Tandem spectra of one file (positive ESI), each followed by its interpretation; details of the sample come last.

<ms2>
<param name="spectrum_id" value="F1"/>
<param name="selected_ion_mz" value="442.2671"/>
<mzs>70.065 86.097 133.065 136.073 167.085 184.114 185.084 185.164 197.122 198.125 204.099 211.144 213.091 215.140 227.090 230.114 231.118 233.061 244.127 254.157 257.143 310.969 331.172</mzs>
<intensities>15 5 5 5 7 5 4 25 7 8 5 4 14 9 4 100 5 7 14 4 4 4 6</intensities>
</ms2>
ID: Likely formula C20H35N5O6 ([M+H]+, ion C20H36N5O6+). A better scan would help confirm this. Eluted at 1.7 min.
Peak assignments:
70.065 = C4H8N+
86.097 = C5H12N+
133.065 = C9H9O+
167.085 = C13H11+
184.114 = C13H14N+
185.164 = C10H21N2O+
197.122 = C5H17N4O4+
198.125 = C9H16N3O2+
211.144 = C11H19N2O2+
213.091 = C14H13O2+
215.140 = C10H19N2O3+
230.114 = C9H16N3O4+
233.061 = C16H9O2+
254.157 = C10H24NO6+ (loss of C10H12N4)
257.143 = C7H21N4O6+ (loss of C13H15N)

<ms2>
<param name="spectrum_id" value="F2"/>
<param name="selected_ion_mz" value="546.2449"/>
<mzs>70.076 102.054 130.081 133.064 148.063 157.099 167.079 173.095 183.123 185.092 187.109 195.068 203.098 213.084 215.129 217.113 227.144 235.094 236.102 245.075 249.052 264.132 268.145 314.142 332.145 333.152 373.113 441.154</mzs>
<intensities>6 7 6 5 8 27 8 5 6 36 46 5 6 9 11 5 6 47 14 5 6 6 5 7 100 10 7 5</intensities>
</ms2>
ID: Likely formula C22H35N5O11 ([M+H]+, ion C22H36N5O11+). Likely class: Polypeptides. A better scan would help confirm this. Eluted at 1.8 min.
Ranked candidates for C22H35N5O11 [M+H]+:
CC(C)C(NC(=O)C(N)CC(=O)O)C(=O)N1CCCC1C(=O)NC(CO)C(=O)NC(CCC(=O)O)C(=O)O (in silico) (0.19)
something else (0.81)
Peak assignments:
102.054 = C4H8NO2+
133.064 = C9H9O+
157.099 = C7H13N2O2+
173.095 = C12H13O+
183.123 = C8H15N4O+
185.092 = C8H13N2O3+
187.109 = C8H15N2O3+
213.084 = C4H13N4O6+
227.144 = C16H19O+
235.094 = C8H15N2O6+
236.102 = C11H14N3O3+
268.145 = C16H18N3O+
314.142 = C11H24NO9+
373.113 = C16H21O10+ (loss of C6H15N5O)
441.154 = C19H25N2O10+ (loss of C3H11N3O)

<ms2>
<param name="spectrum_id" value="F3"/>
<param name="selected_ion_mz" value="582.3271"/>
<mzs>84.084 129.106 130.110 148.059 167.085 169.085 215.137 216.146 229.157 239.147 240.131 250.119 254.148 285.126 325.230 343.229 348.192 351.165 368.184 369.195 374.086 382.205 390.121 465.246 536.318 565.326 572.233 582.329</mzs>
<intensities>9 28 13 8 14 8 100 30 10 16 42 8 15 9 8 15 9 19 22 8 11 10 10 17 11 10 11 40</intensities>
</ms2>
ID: Likely formula C26H43N7O8 ([M+H]+, ion C26H44N7O8+). Likely class: Polypeptides. A better scan would help confirm this. Eluted at 1.8 min.
Ranked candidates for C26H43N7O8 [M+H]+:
CC(C)C(NC(=O)C1CCCN1C(=O)C(CCCCN)NC(=O)C(CCC(N)=O)NC(=O)C1CCC(=O)N1)C(=O)O (in silico) (0.14)
something else (0.86)
Peak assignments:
167.085 = C13H11+
216.146 = C8H18N5O2+
250.119 = C12H16N3O3+
368.184 = C17H26N3O6+
369.195 = C13H29N4O8+
536.318 = C25H42N7O6+ (loss of CH2O2)
582.329 = C26H44N7O8+ (precursor)

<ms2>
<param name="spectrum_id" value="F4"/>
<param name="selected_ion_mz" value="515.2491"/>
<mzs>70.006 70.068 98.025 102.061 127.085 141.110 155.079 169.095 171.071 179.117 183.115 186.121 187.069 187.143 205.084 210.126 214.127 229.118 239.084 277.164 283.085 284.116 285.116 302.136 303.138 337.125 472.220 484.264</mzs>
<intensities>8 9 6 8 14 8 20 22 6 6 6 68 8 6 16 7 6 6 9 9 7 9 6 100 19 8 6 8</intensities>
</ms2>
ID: Likely formula C21H34N6O9 ([M+H]+, ion C21H35N6O9+). Likely class: Carboxylic acids and derivatives. A better scan would help confirm this. Eluted at 1.8 min.
Ranked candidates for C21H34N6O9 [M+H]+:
CC(C)C(NC(=O)C(N)CC(N)=O)C(=O)N1CCCC1C(=O)NCC(=O)NC(CCC(=O)O)C(=O)O (in silico) (0.17)
something else (0.83)
Peak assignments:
98.025 = C4H4NO2+
179.117 = C10H15N2O+
183.115 = C9H15N2O2+
187.143 = C9H19N2O2+
210.126 = C15H16N+
214.127 = C8H16N5O2+
284.116 = C13H18NO6+

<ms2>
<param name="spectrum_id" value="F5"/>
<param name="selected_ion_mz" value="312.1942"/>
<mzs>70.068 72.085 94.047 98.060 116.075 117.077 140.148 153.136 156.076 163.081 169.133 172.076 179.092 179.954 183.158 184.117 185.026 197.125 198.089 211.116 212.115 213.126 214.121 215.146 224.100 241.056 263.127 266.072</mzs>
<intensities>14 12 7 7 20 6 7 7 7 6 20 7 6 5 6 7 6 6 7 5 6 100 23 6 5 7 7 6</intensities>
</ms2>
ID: Likely Val-pro-pro, CC(C)C(N)C(=O)N1CCCC1C(=O)N1CCCC1C(=O)O or a close isomer (C15H25N3O4, [M+H]+). Eluted at 1.9 min.
Ranked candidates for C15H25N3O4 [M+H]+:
Val-pro-pro, CC(C)C(N)C(=O)N1CCCC1C(=O)N1CCCC1C(=O)O (0.43)
CCCC(N)C(=O)N1CCCC1C(=O)N1CCCC1C(=O)O (in silico) (0.04)
something else (0.53)
Peak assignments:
98.060 = C5H8NO+
156.076 = C6H10N3O2+ (loss of C9H16O2)
169.133 = C9H17N2O+ (loss of C6H9NO3)

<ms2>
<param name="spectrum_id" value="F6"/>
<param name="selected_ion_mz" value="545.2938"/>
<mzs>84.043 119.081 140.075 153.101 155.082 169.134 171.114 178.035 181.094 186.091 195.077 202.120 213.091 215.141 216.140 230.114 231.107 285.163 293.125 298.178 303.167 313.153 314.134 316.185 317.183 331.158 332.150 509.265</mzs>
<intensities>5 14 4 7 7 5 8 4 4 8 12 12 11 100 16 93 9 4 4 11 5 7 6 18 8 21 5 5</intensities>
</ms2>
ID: Likely formula C23H40N6O9 ([M+H]+, ion C23H41N6O9+). A better scan would help confirm this. Eluted at 1.9 min.
Ranked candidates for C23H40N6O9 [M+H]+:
CC(C)C(NC(=O)C1CCCN1C(=O)C(NC(=O)C(CCC(N)=O)NC(=O)C(N)C(C)O)C(C)O)C(=O)O (in silico) (0.14)
something else (0.86)
Peak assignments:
119.081 = C4H11N2O2+
155.082 = C7H11N2O2+
169.134 = C9H17N2O+
171.114 = C8H15N2O2+
186.091 = C12H12NO+
195.077 = C9H11N2O3+
216.140 = C14H18NO+
230.114 = C9H16N3O4+

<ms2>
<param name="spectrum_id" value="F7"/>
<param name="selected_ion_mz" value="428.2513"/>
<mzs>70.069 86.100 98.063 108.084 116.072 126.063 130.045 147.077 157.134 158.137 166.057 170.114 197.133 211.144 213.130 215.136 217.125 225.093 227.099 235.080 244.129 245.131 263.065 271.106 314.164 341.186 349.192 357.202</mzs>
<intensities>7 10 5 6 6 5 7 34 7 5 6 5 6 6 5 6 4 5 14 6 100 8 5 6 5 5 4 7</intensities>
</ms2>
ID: Likely formula C19H33N5O6 ([M+H]+, ion C19H34N5O6+). Likely class: Polypeptides. A better scan would help confirm this. Eluted at 1.9 min.
Ranked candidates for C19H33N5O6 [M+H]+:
CCC(C)C(NC(=O)C(C)N)C(=O)N1CCCC1C(=O)NC(CCC(N)=O)C(=O)O (in silico) (0.11)
CC(C)CC(NC(=O)C(C)N)C(=O)N1CCCC1C(=O)NC(CCC(N)=O)C(=O)O (in silico) (0.07)
something else (0.82)
Peak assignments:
116.072 = C5H10NO2+
147.077 = C5H11N2O3+
157.134 = C8H17N2O+
197.133 = C15H17+
211.144 = C11H19N2O2+
225.093 = C15H13O2+
227.099 = C5H15N4O6+
244.129 = C10H18N3O4+ (loss of C9H16N2O2)
271.106 = C10H15N4O5+ (loss of C9H19NO)
314.164 = C16H20N5O2+ (loss of C3H14O4)
357.202 = C17H29N2O6+ (loss of C2H5N3)

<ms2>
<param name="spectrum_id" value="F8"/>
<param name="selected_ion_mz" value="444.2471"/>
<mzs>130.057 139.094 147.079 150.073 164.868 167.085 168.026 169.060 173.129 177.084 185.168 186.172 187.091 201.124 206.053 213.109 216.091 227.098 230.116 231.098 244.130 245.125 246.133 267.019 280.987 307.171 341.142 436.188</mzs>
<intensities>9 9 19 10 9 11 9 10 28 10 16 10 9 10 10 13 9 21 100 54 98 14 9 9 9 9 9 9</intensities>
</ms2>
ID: Likely formula C19H33N5O7 ([M+H]+, ion C19H34N5O7+). A better scan would help confirm this. Eluted at 1.9 min.
Ranked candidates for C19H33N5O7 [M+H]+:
CC(C)C(NC(=O)C(N)C(C)O)C(=O)N1CCCC1C(=O)NC(CCC(N)=O)C(=O)O (in silico) (0.07)
CCC(C)C(NC(=O)C(N)CO)C(=O)N1CCCC1C(=O)NC(CCC(N)=O)C(=O)O (in silico) (0.05)
something else (0.88)
Peak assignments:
167.085 = C13H11+
169.060 = C7H9N2O3+
173.129 = C8H17N2O2+
186.172 = C8H20N5+
201.124 = C9H17N2O3+
213.109 = C6H17N2O6+
227.098 = C5H15N4O6+
231.098 = C9H15N2O5+
244.130 = C10H18N3O4+
245.125 = C9H17N4O4+ (loss of C10H17NO3)
341.142 = C14H21N4O6+ (loss of C5H13NO)

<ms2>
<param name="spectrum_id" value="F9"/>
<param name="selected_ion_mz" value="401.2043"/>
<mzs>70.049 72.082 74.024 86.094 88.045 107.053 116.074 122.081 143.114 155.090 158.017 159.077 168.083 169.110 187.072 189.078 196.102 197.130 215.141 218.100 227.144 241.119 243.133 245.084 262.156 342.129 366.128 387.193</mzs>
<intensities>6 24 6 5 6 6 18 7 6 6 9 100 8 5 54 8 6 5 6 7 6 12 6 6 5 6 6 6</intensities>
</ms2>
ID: Likely formula C17H28N4O7 ([M+H]+, ion C17H29N4O7+). A better scan would help confirm this. Eluted at 1.9 min.
Ranked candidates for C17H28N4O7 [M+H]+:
CC(C)C(N)C(=O)N1CCCC1C(=O)NCC(=O)NC(CCC(=O)O)C(=O)O (in silico) (0.15)
something else (0.85)
Peak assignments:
72.082 = C4H10N+
74.024 = C2H4NO2+
122.081 = C4H12NO3+
159.077 = C6H11N2O3+
187.072 = C7H11N2O4+
241.119 = C11H17N2O4+ (loss of C6H12N2O3)
262.156 = C14H20N3O2+ (loss of C3H9NO5)
342.129 = C14H20N3O7+ (loss of C3H9N)

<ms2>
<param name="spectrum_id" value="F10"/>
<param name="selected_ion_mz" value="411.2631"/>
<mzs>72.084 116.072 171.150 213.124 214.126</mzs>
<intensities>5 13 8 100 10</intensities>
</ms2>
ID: Likely CC(C)C(N)C(=O)NC(C(=O)N1CCCC1C(=O)N1CCCC1C(=O)O)C(C)C or a close isomer (C20H34N4O5, [M+H]+). Likely class: Polypeptides. Eluted at 2.0 min.
Ranked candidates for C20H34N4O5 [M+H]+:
CC(C)C(N)C(=O)NC(C(=O)N1CCCC1C(=O)N1CCCC1C(=O)O)C(C)C (0.78)
something else (0.22)
Peak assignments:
116.072 = C5H10NO2+
171.150 = C9H19N2O+
213.124 = C10H17N2O3+ (loss of C10H18N2O2)

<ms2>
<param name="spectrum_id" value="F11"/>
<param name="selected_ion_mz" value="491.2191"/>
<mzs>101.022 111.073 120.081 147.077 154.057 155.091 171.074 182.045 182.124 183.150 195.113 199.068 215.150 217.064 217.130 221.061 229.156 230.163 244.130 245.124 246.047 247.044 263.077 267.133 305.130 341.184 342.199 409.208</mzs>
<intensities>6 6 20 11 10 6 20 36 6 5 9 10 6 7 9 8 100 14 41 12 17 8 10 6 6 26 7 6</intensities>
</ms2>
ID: Ion formula probably C20H35N4O8S+. Eluted at 2.0 min.
Peak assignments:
101.022 = C4H5O3+
120.081 = C8H10N+
147.077 = C5H11N2O3+
155.091 = C6H11N4O+
182.045 = C8H8NO4+
183.150 = C10H19N2O+
195.113 = C10H15N2O2+
215.150 = C9H19N4O2+
217.130 = C8H17N4O3+
245.124 = C9H17N4O4+
267.133 = C13H19N2O4+
305.130 = C11H21N4O4S+ (loss of C9H14O4)

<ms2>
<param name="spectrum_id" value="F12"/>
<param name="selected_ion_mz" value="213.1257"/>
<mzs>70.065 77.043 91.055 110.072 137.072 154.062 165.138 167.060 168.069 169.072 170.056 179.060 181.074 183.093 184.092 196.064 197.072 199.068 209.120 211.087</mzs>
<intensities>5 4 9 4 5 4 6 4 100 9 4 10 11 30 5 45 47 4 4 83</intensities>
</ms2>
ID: Ion formula probably C10H17N2O3+. May be an in-source fragment. Some main peaks are unassigned, so the spectrum may be mixed. Eluted at 2.0 min.

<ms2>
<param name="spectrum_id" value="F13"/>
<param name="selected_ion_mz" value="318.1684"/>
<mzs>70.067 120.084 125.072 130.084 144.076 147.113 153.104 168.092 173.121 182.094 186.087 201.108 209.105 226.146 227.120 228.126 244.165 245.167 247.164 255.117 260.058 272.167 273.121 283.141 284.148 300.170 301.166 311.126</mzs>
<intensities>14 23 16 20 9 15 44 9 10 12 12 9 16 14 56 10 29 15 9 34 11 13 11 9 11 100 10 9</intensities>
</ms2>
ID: Ion formula probably C18H24NO4+. A better scan would help confirm this. Some main peaks are unassigned, so the spectrum may be mixed. Eluted at 2.0 min.

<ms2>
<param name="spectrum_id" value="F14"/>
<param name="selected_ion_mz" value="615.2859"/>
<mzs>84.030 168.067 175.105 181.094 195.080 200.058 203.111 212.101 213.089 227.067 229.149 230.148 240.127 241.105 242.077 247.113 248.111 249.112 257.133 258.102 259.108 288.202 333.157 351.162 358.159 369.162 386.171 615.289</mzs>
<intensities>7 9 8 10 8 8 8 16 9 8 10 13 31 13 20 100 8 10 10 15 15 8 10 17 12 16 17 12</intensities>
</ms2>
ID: Likely formula C26H42N6O9S ([M+H]+, ion C26H43N6O9S+). A better scan would help confirm this. Eluted at 2.0 min.
Ranked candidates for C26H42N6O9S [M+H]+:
CSCCC(NC(=O)C1CCCN1C(=O)C(CCC(=O)O)NC(=O)C(CCCCN)NC(=O)C1CCC(=O)N1)C(=O)O (in silico) (0.17)
something else (0.83)
Peak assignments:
168.067 = C8H10NO3+
181.094 = C4H13N4O4+
203.111 = C10H19O2S+
229.149 = C10H21N4S+
230.148 = C10H20N3O3+

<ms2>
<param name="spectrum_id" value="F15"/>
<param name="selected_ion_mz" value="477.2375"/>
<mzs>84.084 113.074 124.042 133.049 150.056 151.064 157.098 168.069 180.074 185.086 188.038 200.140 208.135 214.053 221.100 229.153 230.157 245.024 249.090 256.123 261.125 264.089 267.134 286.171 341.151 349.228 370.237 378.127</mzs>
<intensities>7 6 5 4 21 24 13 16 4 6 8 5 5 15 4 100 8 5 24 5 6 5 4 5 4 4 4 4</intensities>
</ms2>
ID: Likely formula C20H36N4O7S ([M+H]+, ion C20H37N4O7S+). Likely class: Polypeptides. Eluted at 2.0 min.
Ranked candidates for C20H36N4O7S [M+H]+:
CCC(C)C(NC(=O)C1CCCN1C(=O)C(CCS(C)=O)NC(=O)C(N)C(C)O)C(=O)O (in silico) (0.08)
CC(C)CC(NC(=O)C1CCCN1C(=O)C(CCS(C)=O)NC(=O)C(N)C(C)O)C(=O)O (in silico) (0.03)
something else (0.89)
Peak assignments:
124.042 = C3H10NO2S+
157.098 = C7H13N2O2+
168.069 = C5H14NO3S+
188.038 = C7H10NO3S+
200.140 = C9H18N3O2+
214.053 = C9H12NO3S+
229.153 = C11H21N2O3+
256.123 = C9H22NO5S+
264.089 = C10H18NO5S+
267.134 = C13H19N2O4+
349.228 = C15H33N4O3S+ (loss of C5H4O4)

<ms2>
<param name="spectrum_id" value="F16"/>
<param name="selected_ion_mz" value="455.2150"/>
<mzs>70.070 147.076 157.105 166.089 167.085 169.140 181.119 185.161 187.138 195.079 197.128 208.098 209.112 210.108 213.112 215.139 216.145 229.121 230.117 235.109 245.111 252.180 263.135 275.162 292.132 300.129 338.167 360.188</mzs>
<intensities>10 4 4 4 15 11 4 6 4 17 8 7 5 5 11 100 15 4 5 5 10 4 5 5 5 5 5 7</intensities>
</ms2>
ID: Likely formula C20H30N4O8 ([M+H]+, ion C20H31N4O8+). A better scan would help confirm this. Eluted at 2.1 min.
Ranked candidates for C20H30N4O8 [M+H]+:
CC(C)C(NC(=O)C1CCCN1C(=O)C(CCC(=O)O)NC(=O)C1CCC(=O)N1)C(=O)O (in silico) (0.13)
something else (0.87)
Peak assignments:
147.076 = C5H11N2O3+
167.085 = C13H11+
181.119 = C6H17N2O4+
197.128 = C10H17N2O2+
208.098 = C11H14NO3+
209.112 = C7H17N2O5+
210.108 = C6H16N3O5+
215.139 = C10H19N2O3+
230.117 = C14H16NO2+
252.180 = C11H26NO5+
263.135 = C9H19N4O5+ (loss of C11H12O3)

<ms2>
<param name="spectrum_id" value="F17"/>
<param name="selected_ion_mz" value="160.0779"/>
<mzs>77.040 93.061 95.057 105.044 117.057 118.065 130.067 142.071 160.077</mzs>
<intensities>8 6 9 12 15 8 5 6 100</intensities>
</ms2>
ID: Likely formula C10H9NO ([M+H]+, ion C10H10NO+). Eluted at 2.1 min.
Ranked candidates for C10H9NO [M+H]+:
Hydroxymethylquinoline, Cc1cc(O)c2ccccc2n1 (0.22)
quinolin-4-ylmethanol, OCc1ccnc2ccccc12 (0.05)
something else (0.73)
Peak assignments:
77.040 = C6H5+ (loss of C4H5NO)
118.065 = C8H8N+ (loss of C2H2O)
130.067 = C9H8N+ (loss of CH2O)
160.077 = C10H10NO+ (precursor)

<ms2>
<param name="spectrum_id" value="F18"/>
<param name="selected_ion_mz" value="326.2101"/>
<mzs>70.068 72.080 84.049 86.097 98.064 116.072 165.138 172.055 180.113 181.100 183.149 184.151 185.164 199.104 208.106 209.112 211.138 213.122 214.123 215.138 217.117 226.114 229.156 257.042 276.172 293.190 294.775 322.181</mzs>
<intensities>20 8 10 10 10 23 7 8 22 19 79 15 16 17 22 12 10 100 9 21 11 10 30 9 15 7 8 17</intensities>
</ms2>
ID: Ion formula probably C16H28N3O4+. A better scan would help confirm this. Eluted at 2.1 min.
Ranked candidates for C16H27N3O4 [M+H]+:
Ile-Pro-Pro, CCC(C)C(N)C(=O)N1CCCC1C(=O)N1CCCC1C(=O)O (0.22)
Leu-Pro-Pro, CC(C)CC(N)C(=O)N1CCCC1C(=O)N1CCCC1C(=O)O (0.21)
something else (0.57)
Peak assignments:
72.080 = C4H10N+
86.097 = C5H12N+
116.072 = C5H10NO2+
165.138 = C10H17N2+ (loss of C6H11NO4)
180.113 = C9H14N3O+ (loss of C7H14O3)
181.100 = C14H13+ (loss of C2H15N3O4)
183.149 = C10H19N2O+ (loss of C6H9NO3)
185.164 = C10H21N2O+ (loss of C6H7NO3)
208.106 = C10H14N3O2+ (loss of C6H14O2)
213.122 = C10H17N2O3+ (loss of C6H11NO)
215.138 = C10H19N2O3+ (loss of C6H9NO)
217.117 = C9H17N2O4+ (loss of C7H11N)
229.156 = C11H21N2O3+ (loss of C5H7NO)
276.172 = C15H22N3O2+ (loss of CH6O2)

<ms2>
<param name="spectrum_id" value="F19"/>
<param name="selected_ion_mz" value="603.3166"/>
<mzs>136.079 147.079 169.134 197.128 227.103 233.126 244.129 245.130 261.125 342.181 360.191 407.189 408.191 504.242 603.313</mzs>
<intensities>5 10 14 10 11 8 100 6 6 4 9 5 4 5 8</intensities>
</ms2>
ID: Tentatively CC(C)C(N)C(=O)N1CCCC1C(=O)NC(Cc1ccc(O)cc1)C(=O)N1CCCC1C(=O)NC(CCC(N)=O)C(=O)O or a related isomer (C29H42N6O8, [M+H]+). Likely class: Polypeptides. Eluted at 2.2 min.
Ranked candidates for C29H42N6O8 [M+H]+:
CC(C)C(N)C(=O)N1CCCC1C(=O)NC(Cc1ccc(O)cc1)C(=O)N1CCCC1C(=O)NC(CCC(N)=O)C(=O)O (0.64)
something else (0.36)
Peak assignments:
169.134 = C9H17N2O+
197.128 = C10H17N2O2+
233.126 = C8H17N4O4+
244.129 = C10H18N3O4+
504.242 = C24H34N5O7+ (loss of C5H9NO)
603.313 = C29H43N6O8+ (precursor)

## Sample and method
Organism: Pseudomonas aeruginosa
Instrument: microTOF LC
Strain: PA14
Genotype: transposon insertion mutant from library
Extract: ethyl acetate/methanol
Project: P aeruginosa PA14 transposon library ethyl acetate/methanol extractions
Keywords: proteomics
